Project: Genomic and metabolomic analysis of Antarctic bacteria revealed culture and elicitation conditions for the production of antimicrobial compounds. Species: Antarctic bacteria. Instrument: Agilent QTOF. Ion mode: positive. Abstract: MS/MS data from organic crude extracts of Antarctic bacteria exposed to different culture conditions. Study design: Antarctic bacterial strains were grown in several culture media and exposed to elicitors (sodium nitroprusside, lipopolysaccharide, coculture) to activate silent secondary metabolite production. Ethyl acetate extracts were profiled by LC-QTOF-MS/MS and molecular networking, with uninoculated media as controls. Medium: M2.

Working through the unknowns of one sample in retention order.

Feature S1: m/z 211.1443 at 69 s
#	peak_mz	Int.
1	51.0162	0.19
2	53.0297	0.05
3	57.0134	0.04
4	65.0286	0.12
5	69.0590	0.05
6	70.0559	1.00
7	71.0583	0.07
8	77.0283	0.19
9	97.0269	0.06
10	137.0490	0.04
Best ion formula, uncertain: C11H19N2O2+. A better scan would help confirm this. Some main peaks are unassigned, so the spectrum may be mixed.

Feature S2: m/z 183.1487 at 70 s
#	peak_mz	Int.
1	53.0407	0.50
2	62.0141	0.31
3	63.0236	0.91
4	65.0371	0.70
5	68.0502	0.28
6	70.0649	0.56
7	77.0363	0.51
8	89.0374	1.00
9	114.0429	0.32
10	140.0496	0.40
Ion C10H19N2O+, likely [M+H]+ of C10H18N2O; structure open. A better scan would help confirm this.
Fragment ions: 89.0374: C7H5+ (loss of C3H14N2O); 70.0649: C4H8N+ (loss of C6H11NO); 68.0502: C4H6N+ (loss of C6H13NO); 65.0371: C5H5+ (loss of C5H14N2O); 63.0236: C5H3+ (loss of C5H16N2O)

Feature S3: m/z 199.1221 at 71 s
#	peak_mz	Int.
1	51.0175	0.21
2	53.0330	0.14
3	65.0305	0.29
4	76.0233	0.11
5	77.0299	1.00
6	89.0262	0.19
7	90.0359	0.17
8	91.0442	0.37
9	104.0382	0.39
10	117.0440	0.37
The ion is C13H15N2+. A better scan would help confirm this. Some main peaks are unassigned, so the spectrum may be mixed.

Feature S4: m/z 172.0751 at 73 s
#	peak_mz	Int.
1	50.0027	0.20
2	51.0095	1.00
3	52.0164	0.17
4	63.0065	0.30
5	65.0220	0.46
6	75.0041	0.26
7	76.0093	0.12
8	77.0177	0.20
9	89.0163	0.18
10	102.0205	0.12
The ion is C11H10NO+. A better scan would help confirm this. Some main peaks are unassigned, so the spectrum may be mixed.

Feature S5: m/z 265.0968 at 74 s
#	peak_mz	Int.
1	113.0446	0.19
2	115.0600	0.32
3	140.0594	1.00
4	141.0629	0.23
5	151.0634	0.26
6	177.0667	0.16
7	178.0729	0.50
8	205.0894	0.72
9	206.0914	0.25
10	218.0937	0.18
Best ion formula, uncertain: C16H13N2O2+. A better scan would help confirm this.

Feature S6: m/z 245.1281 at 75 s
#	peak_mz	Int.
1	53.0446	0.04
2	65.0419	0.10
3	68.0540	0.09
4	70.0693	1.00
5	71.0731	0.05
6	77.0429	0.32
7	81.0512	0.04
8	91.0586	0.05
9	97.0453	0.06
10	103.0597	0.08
Ion C14H17N2O2+, likely [M+H]+ of C14H16N2O2; structure open. Some main peaks are unassigned, so the spectrum may be mixed.

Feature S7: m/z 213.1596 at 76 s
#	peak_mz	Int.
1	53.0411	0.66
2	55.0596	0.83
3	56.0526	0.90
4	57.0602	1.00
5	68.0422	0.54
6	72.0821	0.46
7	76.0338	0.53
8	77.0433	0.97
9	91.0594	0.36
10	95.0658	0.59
The ion is C11H21N2O2+. A better scan would help confirm this. Some main peaks are unassigned, so the spectrum may be mixed.

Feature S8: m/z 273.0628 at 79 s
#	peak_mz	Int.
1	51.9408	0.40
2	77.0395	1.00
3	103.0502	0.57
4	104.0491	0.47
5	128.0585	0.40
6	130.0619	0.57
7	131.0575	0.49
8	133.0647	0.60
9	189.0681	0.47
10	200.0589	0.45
Best ion formula, uncertain: C15H10N2NaO2+.

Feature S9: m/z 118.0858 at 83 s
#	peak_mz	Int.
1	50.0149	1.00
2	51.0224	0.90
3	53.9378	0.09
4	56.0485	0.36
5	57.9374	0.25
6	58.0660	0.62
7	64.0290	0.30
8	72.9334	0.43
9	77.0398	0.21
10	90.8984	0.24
The ion is C5H12NO2+. A better scan would help confirm this.
Fragment ions: 58.0660: C3H8N+ (loss of C2H4O2); 56.0485: C3H6N+ (loss of C2H6O2); 51.0224: C4H3+ (loss of CH9NO2)

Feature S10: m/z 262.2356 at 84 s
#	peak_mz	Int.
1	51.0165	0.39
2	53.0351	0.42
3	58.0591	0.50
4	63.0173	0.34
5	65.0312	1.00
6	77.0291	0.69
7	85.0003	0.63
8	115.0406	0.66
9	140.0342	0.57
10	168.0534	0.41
Best ion formula, uncertain: C14H32NO3+. A better scan would help confirm this. Some main peaks are unassigned, so the spectrum may be mixed.

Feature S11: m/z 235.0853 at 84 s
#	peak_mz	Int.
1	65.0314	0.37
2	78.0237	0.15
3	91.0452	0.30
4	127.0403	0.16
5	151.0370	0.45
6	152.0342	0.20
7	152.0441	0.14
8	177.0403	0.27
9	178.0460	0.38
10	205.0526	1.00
Best ion formula, uncertain: C15H11N2O+. A better scan would help confirm this. Some main peaks are unassigned, so the spectrum may be mixed.

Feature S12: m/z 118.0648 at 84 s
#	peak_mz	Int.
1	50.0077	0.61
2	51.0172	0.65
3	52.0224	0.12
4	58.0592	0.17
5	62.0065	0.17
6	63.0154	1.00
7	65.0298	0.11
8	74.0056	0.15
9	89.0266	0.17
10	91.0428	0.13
Best ion formula, uncertain: C8H8N+. Some main peaks are unassigned, so the spectrum may be mixed.

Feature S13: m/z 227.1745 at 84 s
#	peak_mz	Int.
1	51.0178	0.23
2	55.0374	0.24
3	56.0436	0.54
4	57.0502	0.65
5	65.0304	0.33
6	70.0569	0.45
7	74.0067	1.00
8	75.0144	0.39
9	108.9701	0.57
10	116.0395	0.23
Best ion formula, uncertain: C12H23N2O2+. A better scan would help confirm this. Some main peaks are unassigned, so the spectrum may be mixed.

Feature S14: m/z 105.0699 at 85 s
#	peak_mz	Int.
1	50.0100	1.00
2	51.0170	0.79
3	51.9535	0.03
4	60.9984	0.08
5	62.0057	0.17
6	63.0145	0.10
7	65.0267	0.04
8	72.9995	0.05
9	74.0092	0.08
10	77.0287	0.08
The ion is C8H9+. Some main peaks are unassigned, so the spectrum may be mixed.

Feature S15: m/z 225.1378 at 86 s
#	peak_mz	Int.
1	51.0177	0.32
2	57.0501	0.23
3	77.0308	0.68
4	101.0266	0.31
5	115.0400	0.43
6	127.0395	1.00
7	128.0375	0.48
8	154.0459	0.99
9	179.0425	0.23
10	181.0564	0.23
The ion is C15H17N2+. A better scan would help confirm this. Some main peaks are unassigned, so the spectrum may be mixed.

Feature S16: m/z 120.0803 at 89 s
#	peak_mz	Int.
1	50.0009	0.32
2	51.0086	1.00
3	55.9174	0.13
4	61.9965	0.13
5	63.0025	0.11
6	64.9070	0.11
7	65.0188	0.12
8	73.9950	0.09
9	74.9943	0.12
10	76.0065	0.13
Best ion formula, uncertain: C8H10N+. A better scan would help confirm this.
Fragment ions: 50.0009: C3N+ (loss of C5H10)

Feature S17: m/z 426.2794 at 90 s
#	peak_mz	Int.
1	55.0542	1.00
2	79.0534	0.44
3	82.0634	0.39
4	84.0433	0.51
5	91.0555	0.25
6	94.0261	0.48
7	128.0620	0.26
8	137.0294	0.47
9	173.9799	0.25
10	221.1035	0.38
By mass alone: 55.0542 C4H7+.

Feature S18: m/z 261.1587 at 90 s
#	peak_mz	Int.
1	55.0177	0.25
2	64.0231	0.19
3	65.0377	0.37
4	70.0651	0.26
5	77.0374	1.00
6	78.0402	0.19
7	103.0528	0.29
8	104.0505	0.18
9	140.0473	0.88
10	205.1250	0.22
Best ion formula, uncertain: C15H21N2O2+. A better scan would help confirm this. Some main peaks are unassigned, so the spectrum may be mixed.

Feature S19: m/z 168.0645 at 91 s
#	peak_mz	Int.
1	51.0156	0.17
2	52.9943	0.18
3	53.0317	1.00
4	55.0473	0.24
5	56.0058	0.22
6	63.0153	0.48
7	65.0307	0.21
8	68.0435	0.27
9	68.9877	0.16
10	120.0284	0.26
Best ion formula, uncertain: C8H10NO3+. Some main peaks are unassigned, so the spectrum may be mixed.

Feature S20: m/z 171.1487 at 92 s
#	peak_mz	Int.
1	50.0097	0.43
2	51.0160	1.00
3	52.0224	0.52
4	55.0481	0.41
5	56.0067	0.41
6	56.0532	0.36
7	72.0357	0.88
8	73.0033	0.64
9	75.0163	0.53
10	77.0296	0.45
Best ion formula, uncertain: C9H19N2O+. A better scan would help confirm this. Some main peaks are unassigned, so the spectrum may be mixed.

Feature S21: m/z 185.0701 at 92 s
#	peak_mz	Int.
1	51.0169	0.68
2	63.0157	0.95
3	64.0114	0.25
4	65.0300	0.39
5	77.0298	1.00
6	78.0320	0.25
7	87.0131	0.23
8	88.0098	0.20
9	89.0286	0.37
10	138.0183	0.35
The ion is C11H9N2O+. A better scan would help confirm this. Some main peaks are unassigned, so the spectrum may be mixed.

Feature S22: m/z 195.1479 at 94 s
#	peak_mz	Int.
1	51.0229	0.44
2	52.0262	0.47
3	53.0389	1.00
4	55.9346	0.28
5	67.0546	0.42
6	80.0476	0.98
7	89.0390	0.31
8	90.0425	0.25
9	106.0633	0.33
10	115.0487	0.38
Best ion formula, uncertain: C11H19N2O+.
Fragment ions: 106.0633: C7H8N+ (loss of C4H11NO); 89.0390: C7H5+ (loss of C4H14N2O); 80.0476: C5H6N+ (loss of C6H13NO); 67.0546: C5H7+ (loss of C6H12N2O); 53.0389: C4H5+ (loss of C7H14N2O); 51.0229: C4H3+ (loss of C7H16N2O)

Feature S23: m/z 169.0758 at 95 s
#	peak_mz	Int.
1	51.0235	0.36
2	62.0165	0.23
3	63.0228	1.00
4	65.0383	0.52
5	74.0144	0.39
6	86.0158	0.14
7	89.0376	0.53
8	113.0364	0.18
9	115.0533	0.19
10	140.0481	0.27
Tentatively Norharman, c1ccc2c(c1)[nH]c1cnccc12 (C11H8N2, [M+H]+).
Fragment ions: 140.0481: C10H6N+ (loss of CH3N); 115.0533: C9H7+ (loss of C2H2N2); 89.0376: C7H5+ (loss of C4H4N2); 65.0383: C5H5+ (loss of C6H4N2); 63.0228: C5H3+ (loss of C6H6N2); 51.0235: C4H3+ (loss of C7H6N2)
Chance of each structure for C11H8N2 [M+H]+: 0.52 Norharman, c1ccc2c(c1)[nH]c1cnccc12; 0.04 C1=Cc2c[nH]c3cccc(c23)C=N1; 0.44 not listed

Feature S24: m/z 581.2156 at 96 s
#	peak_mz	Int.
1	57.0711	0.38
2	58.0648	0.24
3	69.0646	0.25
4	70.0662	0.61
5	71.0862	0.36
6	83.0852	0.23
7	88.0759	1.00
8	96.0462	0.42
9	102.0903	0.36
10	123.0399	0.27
By mass alone: 88.0759 C4H10NO+, 83.0852 C6H11+, 71.0862 C5H11+, 70.0662 C4H8N+, 58.0648 C3H8N+, 57.0711 C4H9+. Commonly read as 70.0662 (proline immonium), though other structures fit.

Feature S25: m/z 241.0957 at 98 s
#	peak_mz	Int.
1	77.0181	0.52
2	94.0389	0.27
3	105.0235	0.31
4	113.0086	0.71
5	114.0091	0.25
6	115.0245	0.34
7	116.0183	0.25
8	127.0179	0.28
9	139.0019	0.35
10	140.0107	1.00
Best ion formula, uncertain: C14H13N2O2+. A better scan would help confirm this. Some main peaks are unassigned, so the spectrum may be mixed.

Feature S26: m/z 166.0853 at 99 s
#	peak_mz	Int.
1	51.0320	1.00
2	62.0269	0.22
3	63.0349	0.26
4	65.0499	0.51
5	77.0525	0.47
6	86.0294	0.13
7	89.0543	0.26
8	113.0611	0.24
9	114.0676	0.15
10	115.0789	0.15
Best ion formula, uncertain: C9H12NO2+. A better scan would help confirm this. Some main peaks are unassigned, so the spectrum may be mixed.

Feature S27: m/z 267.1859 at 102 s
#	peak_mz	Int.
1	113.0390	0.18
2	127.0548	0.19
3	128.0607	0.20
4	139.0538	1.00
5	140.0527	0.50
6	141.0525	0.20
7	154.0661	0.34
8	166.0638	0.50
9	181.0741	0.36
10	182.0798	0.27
Probably not a sample metabolite as such: calcium adduct ion, CaC14H29NO+.

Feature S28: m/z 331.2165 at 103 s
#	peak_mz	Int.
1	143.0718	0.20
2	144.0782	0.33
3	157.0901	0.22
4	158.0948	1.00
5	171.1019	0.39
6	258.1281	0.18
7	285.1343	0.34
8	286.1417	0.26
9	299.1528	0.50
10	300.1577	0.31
Tentatively CN1C(=CC2=[N+](C)c3ccccc3C2(C)C)C(C)(C)c2ccccc21 (C23H27N2, [M]+). Some main peaks are unassigned, so the spectrum may be mixed.

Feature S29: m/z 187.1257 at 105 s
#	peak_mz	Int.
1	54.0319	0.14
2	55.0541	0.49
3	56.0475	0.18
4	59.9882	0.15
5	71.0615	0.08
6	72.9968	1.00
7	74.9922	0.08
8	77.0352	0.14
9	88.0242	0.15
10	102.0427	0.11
Candidate ion formulas, none certain: C9H19N2S+ (score 0.34, explains 43%). By mass alone: 71.0615 C3H7N2+, 55.0541 C4H7+.

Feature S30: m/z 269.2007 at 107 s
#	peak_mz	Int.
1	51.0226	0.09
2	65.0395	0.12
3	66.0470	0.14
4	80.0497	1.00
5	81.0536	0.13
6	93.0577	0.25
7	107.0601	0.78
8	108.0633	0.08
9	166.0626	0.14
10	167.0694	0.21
[M+H]+ of C18H24N2, probably 6PPD, CC(C)CC(C)Nc1ccc(Nc2ccccc2)cc1. Class: Organonitrogen compounds.
Fragment ions: 107.0601: C6H7N2+ (loss of C12H18); 80.0497: C5H6N+ (loss of C13H19N); 65.0395: C5H5+; 51.0226: C4H3+
Chance of each structure for C18H24N2 [M+H]+: 0.88 6PPD, CC(C)CC(C)Nc1ccc(Nc2ccccc2)cc1; 0.04 4-N-hexan-2-yl-1-N-phenylbenzene-1,4-diamine, CCCCC(C)Nc1ccc(Nc2ccccc2)cc1; 0.08 not listed

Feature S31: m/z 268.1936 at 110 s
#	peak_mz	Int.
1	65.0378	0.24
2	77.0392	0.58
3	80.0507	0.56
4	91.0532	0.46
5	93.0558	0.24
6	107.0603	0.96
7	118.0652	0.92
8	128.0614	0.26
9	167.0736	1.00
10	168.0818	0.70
By mass alone: 80.0507 C5H6N+, 77.0392 C6H5+.

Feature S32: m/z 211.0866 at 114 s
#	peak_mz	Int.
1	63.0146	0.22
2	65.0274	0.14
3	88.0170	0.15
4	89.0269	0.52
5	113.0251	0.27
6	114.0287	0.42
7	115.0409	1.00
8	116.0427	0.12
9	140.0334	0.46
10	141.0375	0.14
Ion C13H11N2O+, likely [M+H]+ of C13H10N2O; structure open. A better scan would help confirm this.

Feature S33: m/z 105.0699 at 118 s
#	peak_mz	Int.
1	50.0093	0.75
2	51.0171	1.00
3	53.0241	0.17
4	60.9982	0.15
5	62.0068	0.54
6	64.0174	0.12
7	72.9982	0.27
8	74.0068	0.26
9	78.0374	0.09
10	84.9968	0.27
The ion is C8H9+. Some main peaks are unassigned, so the spectrum may be mixed.

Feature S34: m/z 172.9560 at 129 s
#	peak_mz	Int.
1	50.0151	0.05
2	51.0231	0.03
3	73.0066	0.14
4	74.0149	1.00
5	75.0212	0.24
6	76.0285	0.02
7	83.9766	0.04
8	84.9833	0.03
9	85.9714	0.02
Reads as inorganic or metal-containing ion. A better scan would help confirm this.
